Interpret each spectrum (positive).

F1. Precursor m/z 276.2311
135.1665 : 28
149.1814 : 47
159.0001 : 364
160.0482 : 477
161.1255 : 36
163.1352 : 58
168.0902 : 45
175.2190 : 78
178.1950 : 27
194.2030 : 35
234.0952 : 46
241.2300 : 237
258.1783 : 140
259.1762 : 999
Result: Ion formula C18H30NO+; adduct and structure open. This scan alone may not settle the call. Some main peaks are unassigned, so the spectrum may be mixed. Retention time: 5.2 min.

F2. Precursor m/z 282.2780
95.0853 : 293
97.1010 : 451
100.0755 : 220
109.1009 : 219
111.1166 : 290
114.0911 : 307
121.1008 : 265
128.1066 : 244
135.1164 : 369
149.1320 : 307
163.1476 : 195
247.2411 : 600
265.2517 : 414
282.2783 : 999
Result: Tentatively the lipid FA 18:1 amide (C18H35NO, [M+H]+). Retention time: 4.6 min.
Annotated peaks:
- 95.0853 C7H11+
- 97.1010 C7H13+
- 100.0755 C5H10NO+
- 109.1009 C8H13+
- 111.1166 C8H15+
- 114.0911 C6H12NO+
- 121.1008 C9H13+
- 128.1066 C7H14NO+
- 135.1164 C10H15+
- 149.1320 C11H17+
- 247.2411 C18H31+ loss of H2O + NH3
- 265.2517 C18H33O+ loss of NH3
- 282.2783 C18H36NO+ (precursor)

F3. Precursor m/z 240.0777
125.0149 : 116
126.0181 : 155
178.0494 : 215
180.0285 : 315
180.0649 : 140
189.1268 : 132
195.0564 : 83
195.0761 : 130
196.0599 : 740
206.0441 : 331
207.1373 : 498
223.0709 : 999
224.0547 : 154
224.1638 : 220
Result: Ion formula C12H15ClNO2+; adduct and structure open. This scan alone may not settle the call. Some main peaks are unassigned, so the spectrum may be mixed. Retention time: 4.1 min.

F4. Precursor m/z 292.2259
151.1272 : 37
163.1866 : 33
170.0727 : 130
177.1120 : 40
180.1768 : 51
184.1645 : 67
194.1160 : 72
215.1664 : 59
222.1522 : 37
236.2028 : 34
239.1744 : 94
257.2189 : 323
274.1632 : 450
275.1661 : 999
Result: Ion formula probably C18H30NO2+. Some main peaks are unassigned, so the spectrum may be mixed. Retention time: 4.8 min.

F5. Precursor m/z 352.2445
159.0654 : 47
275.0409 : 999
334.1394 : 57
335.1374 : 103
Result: Ion formula C18H35NNaO4+; adduct and structure open. Another ion of the same compound would help confirm this. Some main peaks are unassigned, so the spectrum may be mixed. Retention time: 4.5 min.

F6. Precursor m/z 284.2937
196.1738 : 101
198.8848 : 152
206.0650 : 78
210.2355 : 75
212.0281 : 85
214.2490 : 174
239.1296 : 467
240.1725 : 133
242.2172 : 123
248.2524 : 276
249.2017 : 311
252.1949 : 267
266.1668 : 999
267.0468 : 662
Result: Ion formula probably C18H38NO+. Retention time: 4.5 min.

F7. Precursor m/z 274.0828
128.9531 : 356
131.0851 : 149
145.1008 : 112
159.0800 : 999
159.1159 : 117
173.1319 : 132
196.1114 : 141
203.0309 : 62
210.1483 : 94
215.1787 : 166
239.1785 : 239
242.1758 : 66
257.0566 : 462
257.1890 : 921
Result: Neutral losses: NH3 to 257.0566. Low-mass fragments fit 131.0851 C10H11+. Retention time: 5.1 min.

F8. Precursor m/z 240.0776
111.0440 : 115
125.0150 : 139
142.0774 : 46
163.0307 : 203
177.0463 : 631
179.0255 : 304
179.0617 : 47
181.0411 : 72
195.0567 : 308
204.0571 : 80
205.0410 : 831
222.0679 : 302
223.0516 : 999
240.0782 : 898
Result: Likely Hydroxynorketamine, NC1(c2ccccc2Cl)CCCC(O)C1=O (C12H14ClNO2, [M+H]+). Class: Benzene and substituted derivatives. Retention time: 4.5 min.
Annotated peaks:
- 111.0440 C6H7O2+
- 125.0150 C7H6Cl+ chlorobenzyl
- 163.0307 C10H8Cl+ loss of C2H7NO2
- 177.0463 C11H10Cl+ loss of CH5NO2
- 179.0255 C10H8ClO+ loss of C2H7NO
- 179.0617 C11H12Cl+ loss of CH3NO2
- 181.0411 C10H10ClO+ loss of C2H5NO
- 195.0567 C11H12ClO+ loss of CH3NO
- 204.0571 C12H11ClN+ loss of 2 H2O
- 205.0410 C12H10ClO+ loss of H2O + NH3
- 222.0679 C12H13ClNO+ loss of H2O
- 223.0516 C12H12ClO2+ loss of NH3
- 240.0782 C12H15ClNO2+ (precursor)
Ranked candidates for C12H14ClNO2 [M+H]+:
- Hydroxynorketamine, NC1(c2ccccc2Cl)CCCC(O)C1=O 0.72
- 2-amino-2-(2-chlorophenyl)-5-hydroxycyclohexan-1-one, NC1(c2ccccc2Cl)CCC(O)CC1=O 0.05
- other 0.23

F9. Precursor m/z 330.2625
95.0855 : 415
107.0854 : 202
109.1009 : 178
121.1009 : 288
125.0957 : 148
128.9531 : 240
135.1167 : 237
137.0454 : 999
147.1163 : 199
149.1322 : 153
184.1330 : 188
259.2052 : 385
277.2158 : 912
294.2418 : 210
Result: Ion formula C18H36NO4+; adduct and structure open. Retention time: 4.8 min.
Annotated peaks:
- 95.0855 C7H11+
- 107.0854 C8H11+
- 109.1009 C8H13+
- 121.1009 C9H13+
- 125.0957 C8H13O+
- 135.1167 C10H15+
- 147.1163 C11H15+
- 149.1322 C11H17+
- 184.1330 C10H18NO2+
- 259.2052 C18H27O+ loss of H9NO3
- 277.2158 C18H29O2+ loss of 2 H2O + NH3
- 294.2418 C18H32NO2+ loss of 2 H2O

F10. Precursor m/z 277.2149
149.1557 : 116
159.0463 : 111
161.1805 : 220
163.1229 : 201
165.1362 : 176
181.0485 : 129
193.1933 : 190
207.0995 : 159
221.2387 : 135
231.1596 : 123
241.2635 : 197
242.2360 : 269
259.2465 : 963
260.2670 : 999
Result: Ion formula C18H29O2+; adduct and structure open. This scan alone may not settle the call. Some main peaks are unassigned, so the spectrum may be mixed. Retention time: 4.9 min.

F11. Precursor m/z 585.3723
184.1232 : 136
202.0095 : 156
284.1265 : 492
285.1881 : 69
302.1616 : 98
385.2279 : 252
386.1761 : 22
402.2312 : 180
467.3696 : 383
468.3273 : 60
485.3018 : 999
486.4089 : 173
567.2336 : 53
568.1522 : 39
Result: Ion formula probably C30H53N2O9+. This scan alone may not settle the call. Retention time: 4.2 min.
Annotated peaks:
- 202.0095 C7H6O7+•
- 284.1265 C17H18NO3+
- 485.3018 C28H41N2O5+

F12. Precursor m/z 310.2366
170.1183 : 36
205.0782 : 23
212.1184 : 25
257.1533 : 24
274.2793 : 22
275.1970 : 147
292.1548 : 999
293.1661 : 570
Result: Ion formula C18H32NO3+; adduct and structure open. This scan alone may not settle the call. Some main peaks are unassigned, so the spectrum may be mixed. Retention time: 5.0 min.

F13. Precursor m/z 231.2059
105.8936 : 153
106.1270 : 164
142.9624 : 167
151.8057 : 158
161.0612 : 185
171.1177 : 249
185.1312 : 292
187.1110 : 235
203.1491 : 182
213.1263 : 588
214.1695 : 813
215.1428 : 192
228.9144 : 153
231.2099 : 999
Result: Ion formula C12H27N2O2+; adduct and structure open. This scan alone may not settle the call. Retention time: 4.2 min.

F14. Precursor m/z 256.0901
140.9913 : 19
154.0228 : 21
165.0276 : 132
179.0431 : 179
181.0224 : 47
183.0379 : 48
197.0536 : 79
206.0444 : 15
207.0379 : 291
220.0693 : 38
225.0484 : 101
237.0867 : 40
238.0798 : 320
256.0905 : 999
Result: Neutral losses: H2O to 238.0798, CH5N to 225.0484, 2 H2O to 220.0693, C3H9NO2 to 165.0276. Retention time: 4.7 min.

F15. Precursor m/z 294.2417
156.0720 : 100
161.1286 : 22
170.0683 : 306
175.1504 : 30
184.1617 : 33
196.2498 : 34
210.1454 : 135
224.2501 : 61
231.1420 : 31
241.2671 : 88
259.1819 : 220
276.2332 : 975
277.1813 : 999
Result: Ion formula probably C18H32NO2+. Some main peaks are unassigned, so the spectrum may be mixed. Retention time: 5.3 min.

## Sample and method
Organism or sample type: Mus musculus
Acquired on: LTQ Orbitrap Velos
Preparation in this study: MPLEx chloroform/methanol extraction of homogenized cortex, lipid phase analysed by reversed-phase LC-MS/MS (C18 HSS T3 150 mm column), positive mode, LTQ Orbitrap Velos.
Material: brain cortex
Method: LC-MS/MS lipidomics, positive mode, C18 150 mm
Treatment: West Nile virus E218A mutant
Strain: C57BL/6J
Extract: MPLEx chloroform/methanol, lipid phase
Time: 1 days
Data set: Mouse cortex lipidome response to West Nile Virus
Tags: omics, lipidomics, WNV
